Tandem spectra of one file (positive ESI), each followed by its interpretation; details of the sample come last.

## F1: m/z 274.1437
strong (>30%): 274.143 [C16H20NO3+ precursor] 189.054 [C11H9O3+ (C5H11N lost)]
medium (5-30%): 203.070 [C12H11O3+ (C4H9N lost)] 198.138 86.096 [C5H12N+ (C11H8O3 lost)]
weak (<5%): 256.263 190.057 189.132 161.059 [C10H9O2+ (C6H11NO lost)] 152.107 [C9H14NO+ (C7H6O2 lost)] 123.044 [C7H7O2+ (C9H13NO lost)] 112.075 [C6H10NO+ (C10H10O2 lost)]
ID: Tentatively O=C(C=CC=Cc1ccc(O)c(O)c1)N1CCCCC1 (C16H19NO3, [M+H]+). Estimated probability 0.63. RT = 6.6 min.
Ranked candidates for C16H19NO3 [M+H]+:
- 63% O=C(C=CC=Cc1ccc(O)c(O)c1)N1CCCCC1
- 37% not listed

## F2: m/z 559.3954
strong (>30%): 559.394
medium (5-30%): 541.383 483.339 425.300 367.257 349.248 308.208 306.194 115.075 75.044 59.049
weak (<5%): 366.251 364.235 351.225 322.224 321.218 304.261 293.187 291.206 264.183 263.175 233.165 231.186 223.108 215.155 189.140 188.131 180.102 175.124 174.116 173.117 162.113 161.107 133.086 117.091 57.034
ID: Mass differences fit H2O to 541.383. Small ions: 117.091 C6H13O2+, 115.075 C6H11O2+, 75.044 C3H7O2+, 59.049 C3H7O+, 57.034 C3H5O+. RT = 6.5 min

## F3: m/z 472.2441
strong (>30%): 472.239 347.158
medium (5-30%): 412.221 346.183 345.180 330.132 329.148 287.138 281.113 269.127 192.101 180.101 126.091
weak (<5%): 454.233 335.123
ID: Mass differences fit C2H4O2 to 412.221. Tentative formulas, best first: C25H34N3O6+ (score 0.71, explains 80%). If right, neutral C25H33N3O6, [M+H]+. If C25H34N3O6+: main product ions: 454.233 C25H32N3O5+, 412.221 C23H30N3O4+, 347.158 C18H23N2O5+, 345.180 C19H25N2O4+, 335.123 C16H19N2O6+, 330.132 C18H20NO5+, 329.148 C18H21N2O4+, 287.138 C16H19N2O3+, 269.127 C16H17N2O2+, 192.101 C11H14NO2+, 180.101 C10H14NO2+, 126.091 C7H12NO+. RT = 5.9 min

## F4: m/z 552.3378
strong (>30%): 165.090 [C10H13O2+ (*CCOCCOc1ccccc1)] 133.085 121.064 [C8H9O+ (*CCOc1ccccc1)] 89.059 [C4H9O2+ (*CCOCCO)]
medium (5-30%): 209.116 [C12H17O3+ (*CCOCCOCCOc1ccccc1)] 177.111 [C8H17O4+ (*CCOCCOCCOCCO)] 147.080 [C10H11O+] 93.069 [C7H9+] 87.043 [C4H7O2+]
weak (<5%): 139.075 [C8H11O2+ (*OCCOc1ccccc1)] 107.070 [C4H11O3+ (*OCCOCCO)]
ID: [M+NH4]+ of C26H46O11, probably OCCOCCOCCOCCOCCOCCOCCOCCOCCOCCOc1ccccc1. Estimated probability 0.74. RT = 6.3 min.
Ranked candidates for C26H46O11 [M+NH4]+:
- 74% OCCOCCOCCOCCOCCOCCOCCOCCOCCOCCOc1ccccc1
- 26% not listed

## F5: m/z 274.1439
strong (>30%): 274.143 [C16H20NO3+ precursor] 189.054 [C11H9O3+ (C5H11N lost)]
medium (5-30%): 190.057 86.096 [C5H12N+ (C11H8O3 lost)]
weak (<5%): 230.073 161.059 [C10H9O2+ (C6H11NO lost)] 152.107 [C9H14NO+ (C7H6O2 lost)] 123.044 [C7H7O2+ (C9H13NO lost)] 112.075 [C6H10NO+ (C10H10O2 lost)]
ID: Tentatively O=C(C=CC=Cc1ccc(O)c(O)c1)N1CCCCC1 (C16H19NO3, [M+H]+). Estimated probability 0.66. RT = 6.0 min.
Ranked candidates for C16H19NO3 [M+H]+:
- 66% O=C(C=CC=Cc1ccc(O)c(O)c1)N1CCCCC1
- 34% not listed

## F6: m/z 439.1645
strong (>30%): 235.097 [C14H11N4+] 207.091 [C14H11N2+]
medium (5-30%): 375.136 360.125 339.159 [C22H19N4+ (H5ClN2O2 lost)] 258.101 [C17H12N3+ (C5H12ClN3O2 lost)] 192.080 [C14H10N+] 169.052 [C8H10ClN2+]
weak (<5%): 346.095 322.132
ID: Ion C22H24ClN6O2+, likely [M+H]+ of C22H23ClN6O2; structure open. Estimated probability 0.99. RT = 6.1 min.
Ranked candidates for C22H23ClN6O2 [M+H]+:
- 16% CCCC(O)c1nc(Cl)c(CO)n1Cc1ccc(-c2ccccc2-c2nn[nH]n2)cc1
- 14% CC(O)CCc1nc(Cl)c(CO)n1Cc1ccc(-c2ccccc2-c2nn[nH]n2)cc1
- 70% not listed

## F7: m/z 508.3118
strong (>30%): 165.090 [C10H13O2+ (*CCOCCOc1ccccc1)] 133.085 121.064 [C8H9O+ (*CCOc1ccccc1)] 89.059 [C4H9O2+ (*CCOCCO)]
medium (5-30%): 209.116 [C12H17O3+ (*CCOCCOCCOc1ccccc1)] 177.111 [C8H17O4+ (*CCOCCOCCOCCO)] 147.080 [C10H11O+] 107.069 [C4H11O3+ (*OCCOCCO)] 87.044 [C4H7O2+]
weak (<5%): 139.075 [C8H11O2+ (*OCCOc1ccccc1)] 93.069 [C7H9+]
ID: [M+NH4]+ of C24H42O10, probably OCCOCCOCCOCCOCCOCCOCCOCCOCCOc1ccccc1. Estimated probability 0.76. RT = 6.2 min.
Ranked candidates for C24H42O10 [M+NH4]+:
- 76% OCCOCCOCCOCCOCCOCCOCCOCCOCCOc1ccccc1
- 24% not listed

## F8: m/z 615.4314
strong (>30%): 173.116 [C9H17O3+] 133.085 117.091 [C6H13O2+] 115.075 [C6H11O2+] 113.059 [C6H9O2+] 75.044 [C3H7O2+] 59.049 [C3H7O+] 57.033 [C3H5O+]
medium (5-30%): 610.482 595.014 570.365 564.160 529.828 514.332 384.980 340.406 295.059 258.100 254.091 245.923 236.054 195.864 191.126 [C9H19O4+] 175.131 [C9H19O3+] 99.080 [C6H11O+] 97.064 [C6H9O+] 87.123 77.099 73.028 [C3H5O2+]
ID: [M+H]+ of C30H62O12; a weak lead is CC(O)COC(C)COC(C)COC(COCC(C)OCC(C)OC(C)CO)COCC(C)OCC(C)OC(C)CO or something close to it. Estimated probability 0.52. RT = 7.1 min.
Ranked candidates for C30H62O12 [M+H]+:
- 7% CC(O)COC(C)COC(C)COCC(COCC(C)OCC(C)OCC(C)O)OCC(C)OCC(C)OCC(C)O
- 5% CC(CO)OCC(C)OCC(C)OCC(C)OCC(C)OCC(C)OCC(C)OCC(C)OCC(C)OCC(O)CO (in silico)
- 4% COCCOCC(O)COC(C)COC(C)COC(C)COC(C)COC(C)COC(C)COC(C)COC(C)CO
- 3% CC(O)COC(C)COC(C)COC(COCC(C)OCC(C)OC(C)CO)COCC(C)OCC(C)OC(C)CO
- 81% not listed

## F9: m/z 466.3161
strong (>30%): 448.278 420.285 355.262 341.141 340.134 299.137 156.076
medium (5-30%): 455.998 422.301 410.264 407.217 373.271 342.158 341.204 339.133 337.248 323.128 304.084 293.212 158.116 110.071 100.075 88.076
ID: [M+H]+ of C26H43NO6; probably CC(CCC(=O)O)C1CCC2C3C(O)CC4CC(NCC(=O)O)CCC4(C)C3CC(O)C12C or a near isomer. RT = 6.8 min

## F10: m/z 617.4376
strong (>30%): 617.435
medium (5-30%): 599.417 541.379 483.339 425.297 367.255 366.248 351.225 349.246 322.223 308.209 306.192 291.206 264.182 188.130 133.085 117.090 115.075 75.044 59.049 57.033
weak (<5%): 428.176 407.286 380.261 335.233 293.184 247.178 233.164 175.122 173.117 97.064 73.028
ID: Ion formula probably C30H63O12+. The selected precursor is its M+2 isotope peak. RT = 7.0 min

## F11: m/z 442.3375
strong (>30%): 117.090 [C6H13O2+] 59.049 [C3H7O+]
medium (5-30%): 431.996 316.166 279.121 233.174 [C12H25O4+] 212.199 183.929 175.132 [C9H19O3+] 160.096 [C7H14NO3+] 157.860 130.086 116.922 115.075 [C6H11O2+] 57.033 [C3H5O+]
weak (<5%): 279.282 197.230 58.029 56.898 50.014
ID: [M+NH4]+ of C21H44O8, probably PPG (7), CC(O)COC(C)COC(C)COC(C)COC(C)COC(C)COC(C)CO. Class: Organooxygen compounds. Estimated probability 0.82. RT = 6.4 min.
Ranked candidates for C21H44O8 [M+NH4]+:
- 82% PPG (7), CC(O)COC(C)COC(C)COC(C)COC(C)COC(C)COC(C)CO
- 3% CC(O)COCC(C)OCC(C)OCC(C)OCC(C)OCC(C)OCC(C)O
- 15% not listed

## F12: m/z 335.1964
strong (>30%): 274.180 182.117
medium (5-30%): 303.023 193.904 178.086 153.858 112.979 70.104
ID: Ion formula probably C18H27N2O4+. RT = 6.3 min

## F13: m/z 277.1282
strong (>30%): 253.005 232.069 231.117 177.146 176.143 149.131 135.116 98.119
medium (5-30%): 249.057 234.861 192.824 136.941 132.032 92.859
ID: Ion formula probably C12H21O7+. This scan alone may not settle the call. RT = 6.0 min

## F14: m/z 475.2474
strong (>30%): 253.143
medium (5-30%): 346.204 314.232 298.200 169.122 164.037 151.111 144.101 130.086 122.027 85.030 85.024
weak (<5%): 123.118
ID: Small ions: 169.122 C10H17O2+, 151.111 C10H15O+, 144.101 C7H14NO2+, 130.086 C6H12NO2+. RT = 6.0 min

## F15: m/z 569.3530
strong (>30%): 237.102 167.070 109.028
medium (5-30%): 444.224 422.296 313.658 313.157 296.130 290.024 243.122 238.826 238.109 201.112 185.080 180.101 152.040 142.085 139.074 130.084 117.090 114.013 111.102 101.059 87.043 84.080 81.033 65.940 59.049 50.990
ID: Small ions: 167.070 C9H11O3+, 117.090 C6H13O2+, 109.028 C6H5O2+, 101.059 C5H9O2+, 87.043 C4H7O2+, 84.080 C5H10N+, 81.033 C5H5O+, 59.049 C3H7O+. Often a marker: 84.080 (lysine or pipecolate immonium); isomers are possible. RT = 6.7 min

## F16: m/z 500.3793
strong (>30%): 175.132 [C9H19O3+] 117.090 [C6H13O2+] 59.049 [C3H7O+]
medium (5-30%): 489.049 486.388 340.125 233.173 230.952 194.116 [C11H16NO2+] 155.904 150.962 143.985 116.979 115.074 [C6H11O2+] 107.066 93.991 84.019
weak (<5%): 53.910
ID: Tentatively PPG (8), CC(O)COC(C)COC(C)COC(C)COC(C)COC(C)COC(C)COC(C)CO (C24H50O9, [M+NH4]+). Estimated probability 0.69. RT = 7.1 min.
Ranked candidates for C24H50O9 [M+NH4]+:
- 69% PPG (8), CC(O)COC(C)COC(C)COC(C)COC(C)COC(C)COC(C)COC(C)CO
- 6% CC(O)COC(C)COC(C)COC(C)COCC(C)OCC(C)OCC(C)OCC(C)O
- 25% not listed

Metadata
Source given for the study: environmental samples
Instrument: LTQ Orbitrap Elite
Sample metadata: setting: river water (Tijuana River); latitude and longitude as deposited: 32.55 N, 117.08 W; method: LC-MS/MS positive mode, LTQ Orbitrap Elite; extract: PPL solid-phase extraction; material: seawater or river water; site: Tijuana River
Project: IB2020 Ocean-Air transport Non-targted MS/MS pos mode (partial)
